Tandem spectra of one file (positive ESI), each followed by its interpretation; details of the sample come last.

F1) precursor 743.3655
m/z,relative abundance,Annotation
683.3417,100,C36H52NaO11+ (loss of C2H4O2)
743.3620,55,precursor
351.1416,23,C16H24NaO7+
173.0962,9,C12H13O+
215.1069,4,C14H15O2+
216.1103,4,
233.1178,4,
Result: [M+Na]+ of C38H56O13; a weak lead is Cucurbitacin B 2-O-beta-D-glucoside, CC(=O)OC(C)(C)C=CC(=O)C(C)(O)C1C(O)CC2(C)C3CC=C4C(CC(OC5OC(CO)C(O)C(O)C5O)C(=O)C4(C)C)C3(C)C(=O)CC12C or something close to it. Likely class: Steroids and steroid derivatives. Confidence 0.58. Eluted at 3.7 min.
Ranked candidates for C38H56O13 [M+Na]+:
  Cucurbitacin B 2-O-beta-D-glucoside, CC(=O)OC(C)(C)C=CC(=O)C(C)(O)C1C(O)CC2(C)C3CC=C4C(CC(OC5OC(CO)C(O)C(O)C5O)C(=O)C4(C)C)C3(C)C(=O)CC12C 58%
  other 42%

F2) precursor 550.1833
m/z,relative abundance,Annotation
385.1038,100,C19H17N2O7+
339.0984,83,C18H15N2O5+
178.0504,48,C9H8NO3+
367.0930,30,C19H15N2O6+
349.0815,23,C19H13N2O5+
293.0933,17,C17H13N2O3+
307.0714,15,C17H11N2O4+
136.0759,14,C8H10NO+
295.1082,13,C17H15N2O3+
321.0864,13,C18H13N2O4+
323.1025,12,C18H15N2O4+
313.1191,7,C17H17N2O4+
331.1282,7,C17H19N2O5+
294.0977,6,
206.0458,5,C10H8NO4+
341.1151,4,
184.0733,4,
299.1031,4,C16H15N2O4+
294.0613,4,
532.6158,4,
94.0657,4,
281.0901,4,
429.7281,3,
429.9559,3,
Result: C28H28N3O9+; most likely C28H27N3O9 as [M+H]+. No structure assigned. Confidence 0.79. Eluted at 3.7 min.

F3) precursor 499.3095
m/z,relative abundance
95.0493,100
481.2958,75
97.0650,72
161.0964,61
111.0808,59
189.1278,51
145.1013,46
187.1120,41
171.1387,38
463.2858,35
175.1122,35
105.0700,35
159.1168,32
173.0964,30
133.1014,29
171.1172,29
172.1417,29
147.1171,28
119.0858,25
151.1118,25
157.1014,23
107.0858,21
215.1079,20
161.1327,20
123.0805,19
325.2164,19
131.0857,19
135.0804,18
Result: By mass alone: 171.1387 C10H19O2+, 171.1172 C13H15+, 161.1327 C12H17+, 159.1168 C12H15+, 157.1014 C12H13+, 151.1118 C10H15O+, 147.1171 C11H15+, 145.1013 C11H13+, 135.0804 C9H11O+, 133.1014 C10H13+, 131.0857 C10H11+, 123.0805 C8H11O+, 119.0858 C9H11+, 111.0808 C7H11O+, 107.0858 C8H11+, 105.0700 C8H9+, 97.0650 C6H9O+, 95.0493 C6H7O+. No formula scored well. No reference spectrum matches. Eluted at 3.7 min.

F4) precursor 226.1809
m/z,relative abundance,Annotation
226.1806,100,precursor
162.0077,85,
180.1750,81,C12H22N+ (loss of CH2O2)
84.9599,64,
143.9971,45,
163.1484,31,C12H19+ (loss of CH5NO2)
95.0857,20,C7H11+
83.0858,18,C6H11+
81.0703,17,C6H9+
107.0858,16,C8H11+
121.1019,16,C9H13+
97.1014,15,C7H13+
181.1590,11,C12H21O+ (loss of CH3NO)
102.9703,10,
208.1698,10,C13H22NO+ (loss of H2O)
198.1859,9,C12H24NO+ (loss of CO)
93.0702,9,C7H9+
180.0186,7,
116.0019,5,
173.1323,4,C13H17+ (loss of 2 H2O + NH3)
111.0806,4,C7H11O+
135.1174,4,C10H15+ (loss of C3H9NO2)
79.0545,4,C6H7+
128.1070,3,C7H14NO+ (loss of C6H10O)
134.0132,3,
138.1284,3,
124.1123,3,
Result: Tentative composition C13H24NO2+. Confidence 0.80. Eluted at 3.7 min.

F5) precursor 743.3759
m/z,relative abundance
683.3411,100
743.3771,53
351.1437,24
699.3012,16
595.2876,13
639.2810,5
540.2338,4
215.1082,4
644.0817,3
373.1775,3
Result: Ranked ion formulas (unconfirmed): C39H55N2O12+ (score 0.20, explains 77%). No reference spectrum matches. Eluted at 3.7 min.

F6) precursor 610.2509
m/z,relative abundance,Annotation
215.1071,100,C14H15O2+
173.0964,98,C12H13O+
233.1175,70,C14H17O3+
187.1117,54,C13H15O+
145.1016,31,C11H13+
121.0649,24,C8H9O+
133.0649,22,C9H9O+
105.0701,18,C8H9+
197.0960,17,C14H13O+
159.1169,15,C12H15+
205.1227,15,C13H17O2+
337.1291,13,C17H21O7+
143.0712,9,C7H11O3+
169.1013,6,C13H13+
159.0804,6,C11H11O+
125.0599,5,C7H9O2+
95.0857,5,C7H11+
145.0646,5,C10H9O+
191.1079,4,
355.1399,4,
107.0493,4,
95.0494,3,
309.2784,3,
127.0389,3,
93.0700,3,
153.1284,3,
Result: C29H40NO13+; most likely C29H36O13 as [M+NH4]+. No structure assigned. Confidence 0.81. Eluted at 3.7 min.

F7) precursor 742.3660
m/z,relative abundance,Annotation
215.1071,100,C14H15O2+
173.0965,83,C12H13O+
233.1176,61,C14H17O3+
187.1120,51,C13H15O+
205.1226,39,C13H17O2+
145.1010,34,C11H13+
209.1545,28,C13H21O2+
121.0648,19,C8H9O+
105.0700,18,C8H9+
337.1280,17,C17H21O7+
133.0648,16,C9H9O+
197.0957,14,C14H13O+
355.1398,9,C17H23O8+
159.1171,9,C12H15+
151.1122,6,C10H15O+
107.0495,6,C7H7O+
133.1012,6,C10H13+
499.1814,6,C23H31O12+
169.1016,5,C13H13+
143.0705,5,C7H11O3+
715.3722,5,
167.1422,4,
173.1321,4,C13H17+
317.7359,4,
184.0875,4,
421.9759,4,
175.1495,4,
269.8973,4,
Result: C36H56NO15+; most likely C36H52O15 as [M+NH4]+. No structure assigned. Confidence 0.76. Eluted at 3.8 min.

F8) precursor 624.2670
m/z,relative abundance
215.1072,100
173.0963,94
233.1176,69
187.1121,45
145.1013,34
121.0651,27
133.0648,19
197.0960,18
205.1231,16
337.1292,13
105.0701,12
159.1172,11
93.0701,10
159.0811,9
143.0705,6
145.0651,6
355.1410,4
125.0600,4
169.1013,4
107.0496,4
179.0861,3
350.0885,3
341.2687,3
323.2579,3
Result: By mass alone: 159.1172 C12H15+, 145.1013 C11H13+, 143.0705 C7H11O3+, 121.0651 C8H9O+, 105.0701 C8H9+, 93.0701 C7H9+. Ranked ion formulas (unconfirmed): C30H42NO13+ (score 0.48, explains 100%). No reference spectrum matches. Eluted at 3.8 min.

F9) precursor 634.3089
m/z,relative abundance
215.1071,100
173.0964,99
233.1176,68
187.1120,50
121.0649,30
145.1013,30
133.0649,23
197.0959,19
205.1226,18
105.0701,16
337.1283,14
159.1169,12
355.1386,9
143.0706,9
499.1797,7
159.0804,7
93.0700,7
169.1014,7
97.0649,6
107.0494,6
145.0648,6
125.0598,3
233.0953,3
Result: By mass alone: 169.1014 C13H13+, 159.1169 C12H15+, 145.1013 C11H13+, 143.0706 C7H11O3+, 121.0649 C8H9O+, 107.0494 C7H7O+, 105.0701 C8H9+, 97.0649 C6H9O+, 93.0700 C7H9+. Ranked ion formulas (unconfirmed): C29H48NO14+ (score 0.47, explains 97%). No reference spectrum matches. Eluted at 3.8 min.

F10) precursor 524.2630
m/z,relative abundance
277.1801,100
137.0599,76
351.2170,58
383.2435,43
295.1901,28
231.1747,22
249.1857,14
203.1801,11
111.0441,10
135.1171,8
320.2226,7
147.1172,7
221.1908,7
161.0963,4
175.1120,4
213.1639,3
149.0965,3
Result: Mass differences fit C2H8NO4P to 383.2435. By mass alone: 147.1172 C11H15+, 135.1171 C10H15+, 111.0441 C6H7O2+. Ranked ion formulas (unconfirmed): C23H43NO10P+ (score 0.46, explains 100%); C28H39NNaO7+ (score 0.09, explains 100%); C30H38NO7+ (score 0.08, explains 100%). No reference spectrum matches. Eluted at 3.8 min.

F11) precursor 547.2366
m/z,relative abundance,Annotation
503.2467,100,C22H40NaO11+ (loss of CO2)
547.2365,64,precursor
461.2364,28,C20H38NaO10+ (loss of C3H2O3)
299.1827,16,C14H28NaO5+
327.1784,12,C15H28NaO6+
443.2267,5,
Result: Tentative composition C23H40NaO13+. Confidence 0.59. Eluted at 3.8 min.

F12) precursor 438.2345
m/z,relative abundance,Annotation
127.0391,100,C6H7O3+
85.0286,93,C4H5O2+
97.0286,60,C5H5O2+
105.0184,53,C3H5O4+
145.0498,45,C6H9O4+
109.0286,39,C6H5O2+
159.0291,27,C6H7O5+
87.0078,24,C3H3O3+
231.0500,23,C9H11O7+
81.0338,16,C5H5O+
99.0442,15,C5H7O2+
108.0445,11,
129.0186,5,C5H5O4+
85.1014,4,
403.1968,3,
127.1483,3,
185.1646,3,
Result: Tentative composition C19H36NO10+. Confidence 0.75. Eluted at 3.8 min.

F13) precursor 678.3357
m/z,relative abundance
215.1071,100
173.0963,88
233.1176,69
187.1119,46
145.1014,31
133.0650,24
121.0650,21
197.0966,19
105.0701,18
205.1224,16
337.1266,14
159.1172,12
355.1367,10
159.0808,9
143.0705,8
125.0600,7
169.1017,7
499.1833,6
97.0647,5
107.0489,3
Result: By mass alone: 169.1017 C13H13+, 159.1172 C12H15+, 145.1014 C11H13+, 143.0705 C7H11O3+, 125.0600 C7H9O2+, 121.0650 C8H9O+, 105.0701 C8H9+. No formula scored well. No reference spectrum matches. Eluted at 3.8 min.

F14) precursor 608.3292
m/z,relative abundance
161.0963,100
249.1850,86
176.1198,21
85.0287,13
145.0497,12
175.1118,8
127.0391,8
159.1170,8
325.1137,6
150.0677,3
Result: Ranked ion formulas (unconfirmed): C28H50NO13+ (score 0.67, explains 96%). If right, neutral C28H46O13, [M+NH4]+. Under C28H50NO13+: main product ions: 325.1137 C12H21O10+, 249.1850 C16H25O2+, 175.1118 C12H15O+, 161.0963 C11H13O+, 159.1170 C12H15+, 145.0497 C6H9O4+, 127.0391 C6H7O3+, 85.0287 C4H5O2+. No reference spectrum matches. Eluted at 3.9 min.

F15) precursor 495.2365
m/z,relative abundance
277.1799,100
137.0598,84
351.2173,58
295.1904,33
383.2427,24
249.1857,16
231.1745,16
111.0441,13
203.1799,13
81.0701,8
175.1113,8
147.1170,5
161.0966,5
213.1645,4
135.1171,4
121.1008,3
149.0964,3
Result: By mass alone: 147.1170 C11H15+, 111.0441 C6H7O2+, 81.0701 C6H9+. Ranked ion formulas (unconfirmed): C22H40O10P+ (score 0.40, explains 98%); C29H35O7+ (score 0.12, explains 91%); C27H36NaO7+ (score 0.10, explains 98%). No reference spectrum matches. Eluted at 4.0 min.

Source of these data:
Organism or sample type: Cucumis melo
Mass spectrometer: q-exactive
Time: 45 days plant
Material: leaf
Treatment: untreated seeds (control)
Study: Bacterized plants 2 - control and 3610
Tags: Bacillus, melon
MassIVE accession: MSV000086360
